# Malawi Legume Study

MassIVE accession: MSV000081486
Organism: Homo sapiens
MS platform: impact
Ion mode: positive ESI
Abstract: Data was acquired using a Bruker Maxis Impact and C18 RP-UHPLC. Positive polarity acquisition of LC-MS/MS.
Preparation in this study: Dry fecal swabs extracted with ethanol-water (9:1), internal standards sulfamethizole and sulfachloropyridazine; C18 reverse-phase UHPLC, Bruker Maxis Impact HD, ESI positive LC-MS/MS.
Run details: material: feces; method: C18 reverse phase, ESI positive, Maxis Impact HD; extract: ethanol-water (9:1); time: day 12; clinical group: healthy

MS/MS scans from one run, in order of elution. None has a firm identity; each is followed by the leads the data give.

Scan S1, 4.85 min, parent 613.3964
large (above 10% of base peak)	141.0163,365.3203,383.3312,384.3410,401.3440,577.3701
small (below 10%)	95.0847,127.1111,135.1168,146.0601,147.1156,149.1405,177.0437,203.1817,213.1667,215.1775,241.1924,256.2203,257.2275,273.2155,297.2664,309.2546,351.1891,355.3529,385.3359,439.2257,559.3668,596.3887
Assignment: Ion formula C33H57O10+; adduct and structure open. This scan alone may not settle the call. (p = 0.92).
Possible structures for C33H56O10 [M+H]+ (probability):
  cholestane-3,7,12,25-tetrol-3-glucuronide, CC(CCCC(C)(C)O)C1CCC2C3C(O)CC4CC(OC5OC(C(=O)O)C(O)C(O)C5O)CCC4(C)C3CC(O)C12C 0.17
  other 0.83
Annotated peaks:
  m/z 577.3701 C33H53O8+ loss of 2 H2O
  m/z 383.3312 C27H43O+
  m/z 355.3529 C23H47O2+
  m/z 309.2546 C23H33+
  m/z 257.2275 C19H29+
  m/z 241.1924 C18H25+
  m/z 215.1775 C16H23+
  m/z 147.1156 C11H15+
  m/z 141.0163 C6H5O4+
  m/z 135.1168 C10H15+
  m/z 127.1111 C8H15O+
  m/z 95.0847 C7H11+

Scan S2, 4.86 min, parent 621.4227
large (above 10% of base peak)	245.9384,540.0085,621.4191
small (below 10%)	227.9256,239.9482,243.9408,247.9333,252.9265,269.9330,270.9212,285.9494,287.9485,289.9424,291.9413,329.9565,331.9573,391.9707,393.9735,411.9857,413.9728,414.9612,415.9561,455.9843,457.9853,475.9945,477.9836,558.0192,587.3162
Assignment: Tentative composition C30H62NaO11+. This ion alone may not settle the call.

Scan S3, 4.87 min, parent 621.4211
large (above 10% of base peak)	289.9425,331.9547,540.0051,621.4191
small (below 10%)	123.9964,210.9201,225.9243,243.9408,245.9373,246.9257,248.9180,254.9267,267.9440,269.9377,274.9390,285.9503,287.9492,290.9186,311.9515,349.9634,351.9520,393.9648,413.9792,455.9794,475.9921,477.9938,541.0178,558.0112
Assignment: Tentative composition C30H62NaO11+. This ion alone may not settle the call.

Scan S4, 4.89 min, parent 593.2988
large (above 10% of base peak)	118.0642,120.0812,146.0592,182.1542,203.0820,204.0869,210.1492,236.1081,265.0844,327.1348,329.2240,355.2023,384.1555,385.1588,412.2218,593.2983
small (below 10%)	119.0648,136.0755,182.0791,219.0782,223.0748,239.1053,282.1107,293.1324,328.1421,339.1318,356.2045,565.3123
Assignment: Tentative composition C32H41N4O7+. (p = 0.87).
Annotated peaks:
  m/z 593.2983 C32H41N4O7+ (precursor)
  m/z 412.2218 C23H30N3O4+
  m/z 356.2045 C18H30NO6+
  m/z 339.1318 C19H19N2O4+
  m/z 329.2240 C25H29+
  m/z 328.1421 C21H18N3O+
  m/z 282.1107 C17H16NO3+
  m/z 265.0844 C17H13O3+
  m/z 239.1053 C16H15O2+
  m/z 236.1081 C16H14NO+
  m/z 223.0748 C15H11O2+
  m/z 210.1492 C12H20NO2+
  m/z 203.0820 C11H11N2O2+
  m/z 182.1542 C11H20NO+
  m/z 146.0592 C9H8NO+
  m/z 136.0755 C8H10NO+
  m/z 120.0812 C8H10N+
  m/z 118.0642 C8H8N+

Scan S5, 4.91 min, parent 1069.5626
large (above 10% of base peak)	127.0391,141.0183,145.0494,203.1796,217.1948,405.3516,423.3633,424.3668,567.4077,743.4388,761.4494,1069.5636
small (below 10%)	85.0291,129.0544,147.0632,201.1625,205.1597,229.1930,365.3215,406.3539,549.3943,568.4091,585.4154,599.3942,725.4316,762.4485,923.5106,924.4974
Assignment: [M+H]+ of C54H84O21; a weak lead is Soyasaponin bg, CC1=C(O)C(=O)CC(OC2CC(C)(C)CC3C4=CCC5C6(C)CCC(OC7OC(C(=O)O)C(O)C(O)C7OC7OC(CO)C(O)C(O)C7OC7OC(C)C(O)C(O)C7O)C(C)(CO)C6CCC5(C)C4(C)CCC23C)O1 or something close to it. (p = 0.70).
Possible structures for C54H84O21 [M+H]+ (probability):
  Soyasaponin bg, CC1=C(O)C(=O)CC(OC2CC(C)(C)CC3C4=CCC5C6(C)CCC(OC7OC(C(=O)O)C(O)C(O)C7OC7OC(CO)C(O)C(O)C7OC7OC(C)C(O)C(O)C7O)C(C)(CO)C6CCC5(C)C4(C)CCC23C)O1 0.70
  other 0.30
Annotated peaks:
  m/z 1069.5636 C54H85O21+ (precursor)
  m/z 725.4316 C35H65O15+
  m/z 423.3633 C30H47O+
  m/z 405.3516 C30H45+
  m/z 365.3215 C27H41+
  m/z 229.1930 C17H25+
  m/z 217.1948 C16H25+
  m/z 203.1796 C15H23+
  m/z 201.1625 C15H21+
  m/z 145.0494 C6H9O4+
  m/z 141.0183 C6H5O4+
  m/z 129.0544 C6H9O3+
  m/z 127.0391 C6H7O3+
  m/z 85.0291 C4H5O2+

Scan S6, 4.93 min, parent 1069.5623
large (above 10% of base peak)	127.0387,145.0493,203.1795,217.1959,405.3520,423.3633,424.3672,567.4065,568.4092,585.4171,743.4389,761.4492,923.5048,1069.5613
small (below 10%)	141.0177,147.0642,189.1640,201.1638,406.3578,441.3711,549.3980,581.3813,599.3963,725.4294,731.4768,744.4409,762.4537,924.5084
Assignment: [M+H]+ of C54H84O21; a weak lead is Soyasaponin bg, CC1=C(O)C(=O)CC(OC2CC(C)(C)CC3C4=CCC5C6(C)CCC(OC7OC(C(=O)O)C(O)C(O)C7OC7OC(CO)C(O)C(O)C7OC7OC(C)C(O)C(O)C7O)C(C)(CO)C6CCC5(C)C4(C)CCC23C)O1 or something close to it. (p = 0.61).
Possible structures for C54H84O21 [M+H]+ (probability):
  Soyasaponin bg, CC1=C(O)C(=O)CC(OC2CC(C)(C)CC3C4=CCC5C6(C)CCC(OC7OC(C(=O)O)C(O)C(O)C7OC7OC(CO)C(O)C(O)C7OC7OC(C)C(O)C(O)C7O)C(C)(CO)C6CCC5(C)C4(C)CCC23C)O1 0.61
  other 0.39
Annotated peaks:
  m/z 1069.5613 C54H85O21+ (precursor)
  m/z 923.5048 C52H75O14+
  m/z 731.4768 C35H71O15+
  m/z 725.4294 C35H65O15+
  m/z 441.3711 C30H49O2+
  m/z 423.3633 C30H47O+
  m/z 405.3520 C30H45+
  m/z 217.1959 C16H25+
  m/z 203.1795 C15H23+
  m/z 201.1638 C15H21+
  m/z 189.1640 C14H21+
  m/z 147.0642 C6H11O4+
  m/z 145.0493 C6H9O4+
  m/z 141.0177 C6H5O4+
  m/z 127.0387 C6H7O3+

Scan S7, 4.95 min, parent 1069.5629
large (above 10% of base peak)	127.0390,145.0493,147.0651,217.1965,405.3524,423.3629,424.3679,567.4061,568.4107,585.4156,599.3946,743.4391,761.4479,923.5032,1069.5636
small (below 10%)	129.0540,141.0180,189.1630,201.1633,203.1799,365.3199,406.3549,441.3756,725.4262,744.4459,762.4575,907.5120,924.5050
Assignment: [M+H]+ of C54H84O21; a weak lead is Soyasaponin bg, CC1=C(O)C(=O)CC(OC2CC(C)(C)CC3C4=CCC5C6(C)CCC(OC7OC(C(=O)O)C(O)C(O)C7OC7OC(CO)C(O)C(O)C7OC7OC(C)C(O)C(O)C7O)C(C)(CO)C6CCC5(C)C4(C)CCC23C)O1 or something close to it. (p = 0.69).
Possible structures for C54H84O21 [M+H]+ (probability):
  Soyasaponin bg, CC1=C(O)C(=O)CC(OC2CC(C)(C)CC3C4=CCC5C6(C)CCC(OC7OC(C(=O)O)C(O)C(O)C7OC7OC(CO)C(O)C(O)C7OC7OC(C)C(O)C(O)C7O)C(C)(CO)C6CCC5(C)C4(C)CCC23C)O1 0.69
  other 0.31
Annotated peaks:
  m/z 1069.5636 C54H85O21+ (precursor)
  m/z 923.5032 C48H75O17+
  m/z 423.3629 C30H47O+
  m/z 365.3199 C27H41+
  m/z 203.1799 C15H23+
  m/z 201.1633 C15H21+
  m/z 189.1630 C14H21+
  m/z 147.0651 C6H11O4+
  m/z 145.0493 C6H9O4+
  m/z 141.0180 C6H5O4+
  m/z 129.0540 C6H9O3+
  m/z 127.0390 C6H7O3+

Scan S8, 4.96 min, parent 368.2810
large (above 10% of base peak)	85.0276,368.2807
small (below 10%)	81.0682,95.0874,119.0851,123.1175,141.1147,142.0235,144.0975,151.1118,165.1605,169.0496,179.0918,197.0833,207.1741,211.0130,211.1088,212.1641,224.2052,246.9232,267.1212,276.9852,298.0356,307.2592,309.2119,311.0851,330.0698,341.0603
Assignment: Tentative composition C21H38NO4+.

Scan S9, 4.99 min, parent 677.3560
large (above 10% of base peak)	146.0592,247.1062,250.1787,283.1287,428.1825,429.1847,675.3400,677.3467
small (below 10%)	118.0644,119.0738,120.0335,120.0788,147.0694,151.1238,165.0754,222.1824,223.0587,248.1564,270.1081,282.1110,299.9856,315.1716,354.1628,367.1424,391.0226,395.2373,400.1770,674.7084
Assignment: Fragments with one fitting formula: 151.1238 C9H15N2+, 118.0644 C8H8N+. No formula scored well. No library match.

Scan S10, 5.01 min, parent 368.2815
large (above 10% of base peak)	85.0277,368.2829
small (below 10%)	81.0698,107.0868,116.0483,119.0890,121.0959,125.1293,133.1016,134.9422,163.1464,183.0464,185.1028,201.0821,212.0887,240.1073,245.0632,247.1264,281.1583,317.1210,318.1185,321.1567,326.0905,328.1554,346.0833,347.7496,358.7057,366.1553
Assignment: Fragments with one fitting formula: 133.1016 C10H13+, 121.0959 C4H13N2O2+, 81.0698 C6H9+. No formula scored well. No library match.

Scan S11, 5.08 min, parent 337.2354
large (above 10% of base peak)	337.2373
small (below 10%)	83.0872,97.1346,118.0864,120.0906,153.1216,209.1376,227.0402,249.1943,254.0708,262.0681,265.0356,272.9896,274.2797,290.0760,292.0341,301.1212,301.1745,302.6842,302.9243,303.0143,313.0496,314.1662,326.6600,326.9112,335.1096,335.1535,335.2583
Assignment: Tentative composition C20H33O4+. This scan alone may not settle the call.

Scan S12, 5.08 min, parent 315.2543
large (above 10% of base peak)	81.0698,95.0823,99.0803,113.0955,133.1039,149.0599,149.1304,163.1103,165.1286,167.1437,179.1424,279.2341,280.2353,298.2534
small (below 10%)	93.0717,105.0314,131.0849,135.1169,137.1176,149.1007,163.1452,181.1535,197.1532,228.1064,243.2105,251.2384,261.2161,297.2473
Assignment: Likely formula C18H34O4 ([M+H]+, ion C18H35O4+).

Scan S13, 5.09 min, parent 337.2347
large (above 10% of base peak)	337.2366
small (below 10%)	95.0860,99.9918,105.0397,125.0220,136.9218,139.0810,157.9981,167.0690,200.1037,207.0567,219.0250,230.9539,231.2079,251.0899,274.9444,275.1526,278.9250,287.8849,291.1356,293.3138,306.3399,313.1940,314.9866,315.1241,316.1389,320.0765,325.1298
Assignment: Ion formula C18H34NaO4+; adduct and structure open. This ion alone may not settle the call.

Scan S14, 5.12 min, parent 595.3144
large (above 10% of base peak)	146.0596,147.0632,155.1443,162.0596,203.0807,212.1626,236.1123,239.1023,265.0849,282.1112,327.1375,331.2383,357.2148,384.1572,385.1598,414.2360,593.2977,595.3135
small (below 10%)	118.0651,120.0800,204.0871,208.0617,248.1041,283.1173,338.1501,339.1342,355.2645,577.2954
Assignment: Fragments with one fitting formula: 118.0651 C8H8N+. No formula scored well. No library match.

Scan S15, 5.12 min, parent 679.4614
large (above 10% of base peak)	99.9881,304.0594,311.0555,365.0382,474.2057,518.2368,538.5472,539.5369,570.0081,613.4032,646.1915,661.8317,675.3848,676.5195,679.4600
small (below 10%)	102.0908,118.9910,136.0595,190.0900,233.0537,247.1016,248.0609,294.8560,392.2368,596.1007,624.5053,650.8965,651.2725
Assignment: Tentative composition C33H68NaO12+. This ion alone may not settle the call.

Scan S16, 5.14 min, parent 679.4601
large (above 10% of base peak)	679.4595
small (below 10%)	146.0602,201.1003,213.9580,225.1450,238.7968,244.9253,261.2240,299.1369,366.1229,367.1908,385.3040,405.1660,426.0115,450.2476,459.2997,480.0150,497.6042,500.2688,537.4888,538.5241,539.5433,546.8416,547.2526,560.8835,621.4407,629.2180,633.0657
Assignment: Tentative composition C33H68NaO12+. This ion alone may not settle the call.

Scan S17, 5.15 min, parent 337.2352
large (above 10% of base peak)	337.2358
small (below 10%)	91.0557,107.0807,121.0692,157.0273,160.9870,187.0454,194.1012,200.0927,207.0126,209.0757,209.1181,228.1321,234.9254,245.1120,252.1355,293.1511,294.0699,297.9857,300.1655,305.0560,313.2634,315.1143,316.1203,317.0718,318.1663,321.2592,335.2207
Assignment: Tentative composition C20H33O4+. This scan alone may not settle the call.

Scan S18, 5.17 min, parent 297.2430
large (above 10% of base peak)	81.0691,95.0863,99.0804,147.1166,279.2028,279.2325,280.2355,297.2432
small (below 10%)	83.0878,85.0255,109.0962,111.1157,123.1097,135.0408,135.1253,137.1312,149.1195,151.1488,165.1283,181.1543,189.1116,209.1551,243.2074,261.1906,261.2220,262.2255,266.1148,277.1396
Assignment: Ion formula C18H33O3+; adduct and structure open. This scan alone may not settle the call. (p = 0.98).
Annotated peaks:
  m/z 297.2432 C18H33O3+ (precursor)
  m/z 279.2325 C18H31O2+ loss of H2O
  m/z 261.2220 C18H29O+ loss of 2 H2O
  m/z 151.1488 C11H19+
  m/z 147.1166 C11H15+
  m/z 137.1312 C10H17+
  m/z 111.1157 C8H15+
  m/z 99.0804 C6H11O+
  m/z 95.0863 C7H11+
  m/z 81.0691 C6H9+

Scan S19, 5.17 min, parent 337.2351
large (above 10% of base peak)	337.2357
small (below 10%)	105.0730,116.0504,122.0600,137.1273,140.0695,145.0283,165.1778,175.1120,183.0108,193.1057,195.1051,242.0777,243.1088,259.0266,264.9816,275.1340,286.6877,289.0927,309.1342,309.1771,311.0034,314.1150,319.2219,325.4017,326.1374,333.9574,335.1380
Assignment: Tentative composition C20H33O4+. This scan alone may not settle the call.
